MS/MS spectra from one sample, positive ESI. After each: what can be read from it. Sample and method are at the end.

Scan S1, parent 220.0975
118.0670:12 120.0836:5 122.0583:7 130.0641:8 132.0402:8 133.0504:8 136.0735:6 146.0599:5[C9H8NO+ loss of C3H6O2] 147.0636:5 148.0767:8[C9H10NO+ loss of C3H4O2] 150.0586:7 151.0475:8 151.0616:8 152.0652:5 158.0587:6 164.0714:72[C9H10NO2+ loss of C3H4O] 174.0560:10[C10H8NO2+ loss of C2H6O] 174.0906:6 176.0728:22 177.0763:10 178.0504:75[C9H8NO3+ loss of C3H6] 192.1027:8[C11H14NO2+ loss of CO] 218.0828:22 218.1135:7 220.0966:100[precursor]
ID: Ion formula probably C12H14NO3+. The call may need more than this one scan. (p = 0.80). Retention 0.9 min.

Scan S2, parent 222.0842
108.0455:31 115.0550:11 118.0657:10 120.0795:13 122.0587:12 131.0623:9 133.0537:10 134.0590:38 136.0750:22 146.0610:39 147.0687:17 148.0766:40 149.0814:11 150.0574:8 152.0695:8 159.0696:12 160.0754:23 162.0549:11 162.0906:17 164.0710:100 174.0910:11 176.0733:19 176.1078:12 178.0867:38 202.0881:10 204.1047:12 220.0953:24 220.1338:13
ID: Low-mass fragments fit 108.0455 C6H6NO+. Retention 0.5 min.

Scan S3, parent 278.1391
94.0662:7[C6H8N+] 119.0505:8[C8H7O+] 123.0453:15[C7H7O2+] 131.0489:7[C9H7O+] 137.0271:4 137.0596:27[C8H9O2+] 145.0756:6 148.0746:6 149.0629:11 155.0847:5 161.0605:5[C10H9O2+] 163.0761:5[C10H11O2+] 164.0713:4[C9H10NO2+] 165.0555:16[C9H9O3+] 175.0777:6 183.0806:7[C13H11O+ loss of C2H9NO3] 189.0929:4[C12H13O2+ loss of C3H7NO2] 201.0923:24[C13H13O2+ loss of C2H7NO2] 202.0800:5 204.0889:6 216.0691:8 216.1017:5 232.0950:7 232.1319:15 260.1290:39[C15H18NO3+ loss of H2O] 261.1326:5 276.1215:11 278.1387:100[precursor]
ID: Likely formula C15H19NO4 ([M+H]+, ion C15H20NO4+). This scan alone may not settle the call. (p = 0.77). Retention 0.5 min.

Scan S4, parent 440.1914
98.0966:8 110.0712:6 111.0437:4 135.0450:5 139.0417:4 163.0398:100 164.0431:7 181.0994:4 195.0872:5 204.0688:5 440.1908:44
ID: Low-mass fragments fit 110.0712 C5H8N3+, 98.0966 C6H12N+. Retention 1.0 min.

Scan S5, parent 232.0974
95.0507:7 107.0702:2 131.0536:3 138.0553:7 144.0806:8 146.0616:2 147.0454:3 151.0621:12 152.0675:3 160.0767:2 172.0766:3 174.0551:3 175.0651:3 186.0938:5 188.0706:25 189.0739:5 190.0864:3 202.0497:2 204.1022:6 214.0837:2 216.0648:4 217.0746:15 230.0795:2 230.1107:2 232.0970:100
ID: Ion formula C13H14NO3+; adduct and structure open. This scan alone may not settle the call. Retention 1.4 min.

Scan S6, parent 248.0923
122.0633:11 123.0671:4 134.0615:5[C8H8NO+] 138.0552:5[C7H8NO2+] 144.0810:6[C10H10N+] 146.0958:4 147.0706:4 148.0685:5 151.0641:41[C8H9NO2+•] 152.0682:7 153.0601:4 158.0969:32[C11H12N+ loss of C2H2O4] 162.0583:5 169.0385:6[C7H7NO4+•] 171.0678:5 176.0719:4[C10H10NO2+ loss of C3H4O2] 178.0501:5[C9H8NO3+ loss of C4H6O] 186.0912:15 188.0708:17[C11H10NO2+ loss of C2H4O2] 189.0749:5 190.0864:23[C11H12NO2+ loss of C2H2O2] 202.0864:18 203.0885:7 204.1012:8 230.0825:9[C13H12NO3+ loss of H2O] 246.0809:5 246.1320:4 248.0920:100[precursor]
ID: Likely formula C13H13NO4 ([M+H]+, ion C13H14NO4+). (p = 0.81). Retention 0.4 min.

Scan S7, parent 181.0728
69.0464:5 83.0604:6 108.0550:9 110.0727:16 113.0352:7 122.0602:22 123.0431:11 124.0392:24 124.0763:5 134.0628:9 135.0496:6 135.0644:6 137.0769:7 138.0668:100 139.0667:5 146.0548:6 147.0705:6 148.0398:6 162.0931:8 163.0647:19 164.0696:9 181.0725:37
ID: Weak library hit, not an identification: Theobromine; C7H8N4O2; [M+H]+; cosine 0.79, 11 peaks. Candidate ion formulas, none certain: C7H9N4O2+ 0.80. Top candidate: [M+H]+ of C7H8N4O2. Assuming C7H9N4O2+: fragment formulas: 138.0668 C6H8N3O+, 124.0392 C6H6NO2+, 113.0352 C4H5N2O2+, 110.0727 C5H8N3+, 83.0604 C4H7N2+. Precursor loses HNCO to 138.0668. Retention 0.6 min.

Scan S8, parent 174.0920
81.0355:5 92.0526:2 94.0656:5[C6H8N+ loss of C5H4O] 107.0738:13[C7H9N+•] 115.0541:2[C9H7+ loss of C2H5NO] 120.0820:2[C8H10N+ loss of C3H2O] 125.0477:8 130.0659:9[C9H8N+ loss of C2H4O] 131.0728:14[C9H9N+•] 132.0817:8[C9H10N+ loss of C2H2O] 144.0814:49[C10H10N+ loss of CH2O] 145.0865:7 146.0957:8 174.0921:100[precursor]
ID: Ion formula probably C11H12NO+. This scan alone may not settle the call. (p = 0.89). Retention 0.6 min.

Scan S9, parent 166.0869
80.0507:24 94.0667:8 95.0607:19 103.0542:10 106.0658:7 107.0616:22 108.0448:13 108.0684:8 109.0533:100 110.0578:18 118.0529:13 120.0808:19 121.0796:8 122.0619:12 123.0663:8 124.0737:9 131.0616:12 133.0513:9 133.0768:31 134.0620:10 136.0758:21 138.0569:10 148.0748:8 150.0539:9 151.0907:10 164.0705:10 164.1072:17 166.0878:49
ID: Likely formula C9H11NO2 ([M+H]+, ion C9H12NO2+). Retention 0.5 min.

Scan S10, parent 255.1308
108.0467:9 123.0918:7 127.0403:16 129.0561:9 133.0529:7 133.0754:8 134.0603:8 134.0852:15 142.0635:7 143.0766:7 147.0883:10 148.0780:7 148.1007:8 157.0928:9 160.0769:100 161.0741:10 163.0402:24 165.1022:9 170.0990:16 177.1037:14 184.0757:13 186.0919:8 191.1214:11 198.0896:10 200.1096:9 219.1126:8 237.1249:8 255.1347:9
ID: No annotation. Retention 0.8 min.

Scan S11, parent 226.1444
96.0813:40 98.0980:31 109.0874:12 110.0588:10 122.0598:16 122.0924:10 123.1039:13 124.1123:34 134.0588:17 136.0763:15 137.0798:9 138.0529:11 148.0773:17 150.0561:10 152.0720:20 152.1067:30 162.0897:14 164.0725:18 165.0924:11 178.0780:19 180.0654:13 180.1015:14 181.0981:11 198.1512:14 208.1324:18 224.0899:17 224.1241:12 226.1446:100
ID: Ion formula probably C12H20NO3+. The call may need more than this one scan. Retention 0.4 min.

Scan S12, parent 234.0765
108.0455:100[C6H6NO+] 109.0523:25[C6H7NO+•] 111.0456:10[C6H7O2+] 120.0439:7 122.0618:10 126.0547:7[C6H8NO2+] 134.0598:7[C8H8NO+] 136.0400:14[C7H6NO2+ loss of C5H6O2] 139.0411:6 146.0608:8[C9H8NO+ loss of C3H4O3] 146.0974:6[C10H12N+ loss of C2O4] 148.0392:8[C8H6NO2+ loss of C4H6O2] 148.0752:13 150.0897:7 160.0757:56[C10H10NO+ loss of C2H2O3] 161.0807:7 162.0907:7 164.0707:7[C9H10NO2+ loss of C3H2O2] 176.0706:6 178.0772:12 188.0718:94[C11H10NO2+ loss of CH2O2] 189.0734:10 190.0748:10 204.1039:7 206.0816:28[C11H12NO3+ loss of CO] 216.0659:8[C12H10NO3+ loss of H2O] 232.0967:18 234.0762:12[precursor]
ID: Ion formula probably C12H12NO4+. The call may need more than this one scan. (p = 0.74). Retention 0.4 min.

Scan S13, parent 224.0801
96.0813:7[C6H10N+] 98.0970:6 107.0736:7 108.0438:5 110.0357:10[C4H4N3O+] 122.0608:12 124.1108:8 134.0365:7[C6H4N3O+ loss of C2H6N2O2] 135.0303:33[C5H3N4O+ loss of C3H7NO2] 136.0533:6 136.0766:15 137.0825:6 146.0604:7 148.0762:9 150.0545:6 151.0598:7 152.0708:9 152.1103:6 153.0415:31[C5H5N4O2+ loss of C3H5NO] 161.0462:26[C7H5N4O+ loss of CH5NO2] 164.0722:10 176.0699:7 176.1071:5 178.0735:100[C7H8N5O+ loss of CH2O2] 179.0579:21[C7H7N4O2+ loss of CH3NO] 194.1193:10 206.0831:7 222.1127:27
ID: Likely formula C8H9N5O3 ([M+H]+, ion C8H10N5O3+). (p = 0.88). Retention 0.4 min.

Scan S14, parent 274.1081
198.0547:4 213.0782:5 214.0860:5 216.0664:12[C12H10NO3+ loss of C3H6O] 226.0511:6[C13H8NO3+ loss of C2H8O] 242.0808:3 244.0608:20[C13H10NO4+ loss of C2H6] 245.0651:4 258.0762:6 259.0848:80[C14H13NO4+•] 260.0881:11 274.1078:100[precursor]
ID: Likely formula C15H15NO4 ([M+H]+, ion C15H16NO4+). This scan alone may not settle the call. (p = 0.85). Retention 0.6 min.

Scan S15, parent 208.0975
122.0609:100[C7H8NO+ loss of C4H6O2] 123.0667:12 130.0659:4[C9H8N+ loss of C2H6O3] 133.0546:9 134.0608:22[C8H8NO+ loss of C3H6O2] 146.0603:17[C9H8NO+ loss of C2H6O2] 147.0676:16 148.0720:7 149.0469:8 160.0769:14[C10H10NO+ loss of CH4O2] 162.0567:6[C9H8NO2+ loss of C2H6O] 162.0914:19[C10H12NO+ loss of CH2O2] 163.0627:8 178.0877:5[C10H12NO2+ loss of CH2O] 188.0724:4 190.0842:5 206.0808:4 208.0973:81[precursor]
ID: Ion formula probably C11H14NO3+. The call may need more than this one scan. (p = 0.78). Retention 1.4 min.

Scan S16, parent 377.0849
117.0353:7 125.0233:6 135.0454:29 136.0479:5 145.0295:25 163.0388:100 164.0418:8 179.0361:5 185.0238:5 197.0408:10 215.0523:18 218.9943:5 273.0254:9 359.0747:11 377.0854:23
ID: [M+Na]+ of C16H18O9; best candidate, uncertain: Chlorogenic Acid, O=C(C=Cc1ccc(O)c(O)c1)OC1CC(O)(C(=O)O)CC(O)C1O. Retention 0.9 min.

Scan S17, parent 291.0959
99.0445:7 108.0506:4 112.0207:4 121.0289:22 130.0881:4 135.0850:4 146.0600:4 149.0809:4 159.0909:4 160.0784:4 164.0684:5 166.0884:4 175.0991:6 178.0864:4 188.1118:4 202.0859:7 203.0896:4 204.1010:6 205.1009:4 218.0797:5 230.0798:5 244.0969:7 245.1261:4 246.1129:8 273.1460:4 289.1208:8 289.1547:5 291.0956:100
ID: Ion formula probably C12H16N2NaO5+. This scan alone may not settle the call. Retention 0.5 min.

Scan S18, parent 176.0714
81.0356:5 108.0459:100[C6H6NO+ loss of C4H4O] 109.0498:8 126.0543:9 133.0530:17[C8H7NO+•] 134.0621:5 146.0600:6[C9H8NO+ loss of CH2O] 148.0760:12[C9H10NO+ loss of CO] 174.0903:9 176.0711:5[precursor]
ID: Ion formula probably C10H10NO2+. This scan alone may not settle the call. (p = 0.85). Retention 1.2 min.

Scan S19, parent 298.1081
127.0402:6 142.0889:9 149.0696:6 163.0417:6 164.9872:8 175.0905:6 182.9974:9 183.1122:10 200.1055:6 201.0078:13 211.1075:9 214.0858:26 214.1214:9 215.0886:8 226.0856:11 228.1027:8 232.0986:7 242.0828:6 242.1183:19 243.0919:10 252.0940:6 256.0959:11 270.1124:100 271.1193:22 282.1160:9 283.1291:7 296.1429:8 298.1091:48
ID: Reads as metal adduct ion. (p = 0.55). Retention 0.8 min.

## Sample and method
Organism: Coffea arabica
Acquired on: maXis
This injection: material: brewed liquid coffee; caffeine: caffeinated; extract: ethanol-water (9:1); latitude and longitude as deposited: 32.87 N, 117.23 W; method: C18 reverse phase UHPLC, maXis Impact HD, ESI positive
Dataset: Sytem wide MS class 2018 Food group 3 coffee
Keywords: coffee, food, GFOP
